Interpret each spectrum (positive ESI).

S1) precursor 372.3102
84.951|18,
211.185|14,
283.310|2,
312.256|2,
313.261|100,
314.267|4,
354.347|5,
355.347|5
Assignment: Composition C21H42NO4+; not identified further. This scan alone may not settle the call. RT = 13.0 min

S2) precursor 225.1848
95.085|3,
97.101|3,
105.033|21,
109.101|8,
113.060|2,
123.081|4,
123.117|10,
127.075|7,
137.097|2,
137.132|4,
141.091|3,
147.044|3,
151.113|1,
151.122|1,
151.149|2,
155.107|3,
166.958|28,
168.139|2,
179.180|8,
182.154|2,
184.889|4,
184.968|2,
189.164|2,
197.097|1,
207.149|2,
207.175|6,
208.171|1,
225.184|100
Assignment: Ion C14H25O2+, likely [M+H]+ of C14H24O2; structure open. RT = 13.1 min

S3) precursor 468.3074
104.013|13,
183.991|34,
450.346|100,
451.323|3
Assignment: Composition C22H47NO7P+; not identified further. This scan alone may not settle the call. Much of the strong signal is not assigned to this ion. RT = 13.6 min

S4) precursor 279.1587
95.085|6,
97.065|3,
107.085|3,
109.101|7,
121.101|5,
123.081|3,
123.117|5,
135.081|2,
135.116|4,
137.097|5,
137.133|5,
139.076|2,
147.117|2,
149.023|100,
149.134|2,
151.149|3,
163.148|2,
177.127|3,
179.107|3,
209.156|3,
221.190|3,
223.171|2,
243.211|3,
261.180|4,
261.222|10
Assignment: Ion C16H23O4+, likely [M+H]+ of C16H22O4; structure open. Class: Benzene and substituted derivatives. RT = 13.5 min.
Annotated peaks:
- 95.085 = C7H11+
- 109.101 = C8H13+
- 121.101 = C9H13+
- 123.117 = C9H15+
- 137.097 = C9H13O+
- 137.133 = C10H17+
- 149.023 = C8H5O3+
Possible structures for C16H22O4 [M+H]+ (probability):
- Dibutyl phthalate, CCCCOC(=O)c1ccccc1C(=O)OCCCC: 0.30
- Diisobutyl phthalate, CC(C)COC(=O)c1ccccc1C(=O)OCC(C)C: 0.07
- MEHP, CCCCC(CC)COC(=O)c1ccccc1C(=O)O: 0.05
- not listed: 0.58

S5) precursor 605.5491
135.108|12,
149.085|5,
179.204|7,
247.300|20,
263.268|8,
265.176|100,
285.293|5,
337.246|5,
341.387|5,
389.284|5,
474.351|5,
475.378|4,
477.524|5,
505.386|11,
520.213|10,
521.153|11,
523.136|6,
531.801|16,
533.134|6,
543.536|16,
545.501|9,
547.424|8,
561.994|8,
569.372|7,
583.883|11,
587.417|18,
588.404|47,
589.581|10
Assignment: Composition C39H73O4+; not identified further. This scan alone may not settle the call. Much of the strong signal is not assigned to this ion. RT = 13.2 min

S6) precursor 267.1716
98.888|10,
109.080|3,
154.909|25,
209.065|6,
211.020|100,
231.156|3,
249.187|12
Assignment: Ion formula probably C12H28O4P+. This scan alone may not settle the call. Much of the strong signal is not assigned to this ion. RT = 13.4 min

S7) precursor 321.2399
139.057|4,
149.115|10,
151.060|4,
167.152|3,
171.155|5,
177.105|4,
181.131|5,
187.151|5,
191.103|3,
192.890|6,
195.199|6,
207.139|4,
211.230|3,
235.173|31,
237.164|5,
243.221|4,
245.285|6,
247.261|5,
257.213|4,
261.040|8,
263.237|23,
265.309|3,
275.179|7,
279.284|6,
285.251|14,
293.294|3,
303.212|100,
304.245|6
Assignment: Ion formula probably C20H33O3+. This scan alone may not settle the call. Much of the strong signal is not assigned to this ion. RT = 12.9 min

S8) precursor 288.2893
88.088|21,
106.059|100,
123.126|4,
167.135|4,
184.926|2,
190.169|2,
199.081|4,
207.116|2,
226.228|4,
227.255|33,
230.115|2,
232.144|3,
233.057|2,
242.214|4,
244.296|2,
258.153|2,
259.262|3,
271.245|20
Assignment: Ion formula probably C17H38NO2+. Much of the strong signal is not assigned to this ion. RT = 13.6 min

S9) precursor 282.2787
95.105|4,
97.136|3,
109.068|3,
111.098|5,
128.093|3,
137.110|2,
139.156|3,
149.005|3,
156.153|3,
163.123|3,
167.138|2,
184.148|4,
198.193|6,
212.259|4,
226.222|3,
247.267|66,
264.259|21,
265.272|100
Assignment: Ion formula probably C18H36NO+. Much of the strong signal is not assigned to this ion. RT = 13.1 min

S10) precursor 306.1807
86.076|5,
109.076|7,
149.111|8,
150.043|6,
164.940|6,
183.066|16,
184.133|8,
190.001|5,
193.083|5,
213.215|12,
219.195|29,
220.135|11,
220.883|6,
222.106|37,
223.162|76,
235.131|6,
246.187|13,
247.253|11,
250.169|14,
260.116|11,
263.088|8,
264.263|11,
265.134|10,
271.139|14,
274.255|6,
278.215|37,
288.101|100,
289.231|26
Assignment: Ion formula probably C16H24N3O3+. This scan alone may not settle the call. Much of the strong signal is not assigned to this ion. RT = 12.8 min

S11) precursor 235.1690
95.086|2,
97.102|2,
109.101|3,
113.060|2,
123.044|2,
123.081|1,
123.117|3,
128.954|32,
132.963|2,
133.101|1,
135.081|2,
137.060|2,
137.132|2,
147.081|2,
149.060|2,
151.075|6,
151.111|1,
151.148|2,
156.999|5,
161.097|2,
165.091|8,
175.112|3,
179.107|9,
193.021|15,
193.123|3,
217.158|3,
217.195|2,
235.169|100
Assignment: Ion C15H23O2+, likely [M+H]+ of C15H22O2; structure open. RT = 13.4 min

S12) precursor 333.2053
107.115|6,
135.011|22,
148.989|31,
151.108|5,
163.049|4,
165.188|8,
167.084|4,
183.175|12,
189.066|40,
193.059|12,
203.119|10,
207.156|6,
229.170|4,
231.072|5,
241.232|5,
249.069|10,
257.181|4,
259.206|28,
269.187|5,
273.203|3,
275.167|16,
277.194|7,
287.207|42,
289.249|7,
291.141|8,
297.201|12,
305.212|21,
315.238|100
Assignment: Ion formula probably C20H29O4+. Much of the strong signal is not assigned to this ion. RT = 13.3 min

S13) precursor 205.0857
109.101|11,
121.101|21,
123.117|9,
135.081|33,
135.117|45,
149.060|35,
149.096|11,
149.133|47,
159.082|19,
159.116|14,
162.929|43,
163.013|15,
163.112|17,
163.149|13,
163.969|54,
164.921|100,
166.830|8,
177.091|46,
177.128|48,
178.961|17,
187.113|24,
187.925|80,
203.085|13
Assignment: Ion formula probably C12H13O3+. The call may need more than this one scan. RT = 13.1 min

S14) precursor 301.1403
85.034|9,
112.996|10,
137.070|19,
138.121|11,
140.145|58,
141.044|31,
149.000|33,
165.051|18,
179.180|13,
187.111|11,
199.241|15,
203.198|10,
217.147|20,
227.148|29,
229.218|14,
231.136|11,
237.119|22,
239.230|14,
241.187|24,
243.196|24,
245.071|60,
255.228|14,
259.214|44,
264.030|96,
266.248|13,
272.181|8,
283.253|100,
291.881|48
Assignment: Composition C16H22NaO4+; not identified further. This scan alone may not settle the call. Much of the strong signal is not assigned to this ion. RT = 13.4 min

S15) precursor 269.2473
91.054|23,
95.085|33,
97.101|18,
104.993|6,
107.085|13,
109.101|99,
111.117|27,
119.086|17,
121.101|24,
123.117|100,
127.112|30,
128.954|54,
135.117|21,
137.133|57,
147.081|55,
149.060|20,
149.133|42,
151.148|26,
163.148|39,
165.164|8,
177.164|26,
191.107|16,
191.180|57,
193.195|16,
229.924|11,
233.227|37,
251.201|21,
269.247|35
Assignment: Ion C17H33O2+, likely [M+H]+ of C17H32O2; structure open. RT = 12.9 min.
Annotated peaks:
- 91.054 = C7H7+
- 95.085 = C7H11+
- 97.101 = C7H13+
- 107.085 = C8H11+
- 109.101 = C8H13+
- 111.117 = C8H15+
- 119.086 = C9H11+
- 121.101 = C9H13+
- 123.117 = C9H15+
- 127.112 = C8H15O+
- 135.117 = C10H15+
- 137.133 = C10H17+
- 151.148 = C11H19+
- 165.164 = C12H21+
- 191.180 = C14H23+ (C3H10O2 lost)
- 193.195 = C14H25+ (C3H8O2 lost)
- 233.227 = C17H29+ (2 H2O lost)
- 269.247 = C17H33O2+ precursor

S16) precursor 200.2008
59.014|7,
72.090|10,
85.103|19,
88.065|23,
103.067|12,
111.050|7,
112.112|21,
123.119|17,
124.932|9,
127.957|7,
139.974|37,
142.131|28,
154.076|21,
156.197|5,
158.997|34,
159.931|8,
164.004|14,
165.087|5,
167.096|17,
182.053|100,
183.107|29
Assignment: Ion C12H26NO+, likely [M+H]+ of C12H25NO; structure open. Much of the strong signal is not assigned to this ion. RT = 13.0 min

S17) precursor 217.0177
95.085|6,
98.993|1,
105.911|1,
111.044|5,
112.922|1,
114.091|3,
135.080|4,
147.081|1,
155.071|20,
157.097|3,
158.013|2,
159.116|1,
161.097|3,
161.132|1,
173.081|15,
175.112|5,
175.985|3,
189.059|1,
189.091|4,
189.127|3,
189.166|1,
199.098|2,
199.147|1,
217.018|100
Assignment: Unassigned. RT = 12.7 min

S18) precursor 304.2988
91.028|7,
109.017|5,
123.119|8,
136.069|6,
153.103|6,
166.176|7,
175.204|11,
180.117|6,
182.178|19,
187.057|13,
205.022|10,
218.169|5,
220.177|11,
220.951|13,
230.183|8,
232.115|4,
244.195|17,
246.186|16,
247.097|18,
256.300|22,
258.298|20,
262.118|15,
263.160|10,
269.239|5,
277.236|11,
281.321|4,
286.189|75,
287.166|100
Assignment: Ion formula probably C21H38N+. Much of the strong signal is not assigned to this ion. RT = 12.8 min

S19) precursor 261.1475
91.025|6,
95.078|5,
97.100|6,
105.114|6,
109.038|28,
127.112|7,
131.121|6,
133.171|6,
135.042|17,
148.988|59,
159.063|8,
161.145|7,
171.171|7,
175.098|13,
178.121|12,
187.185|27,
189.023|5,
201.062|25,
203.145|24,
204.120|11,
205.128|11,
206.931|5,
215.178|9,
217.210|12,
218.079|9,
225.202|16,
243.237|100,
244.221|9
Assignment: Ion formula probably C16H21O3+. This scan alone may not settle the call. Much of the strong signal is not assigned to this ion. RT = 13.5 min

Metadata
Source: Homo sapiens
MS platform: LTQ Orbitrap Velos
Preparation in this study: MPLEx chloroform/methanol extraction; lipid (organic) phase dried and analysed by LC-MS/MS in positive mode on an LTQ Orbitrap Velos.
Time: 0 hours
Treatment: mock infection
Material: Calu-3 2B4 cells
Method: lipidomics, positive mode
Title: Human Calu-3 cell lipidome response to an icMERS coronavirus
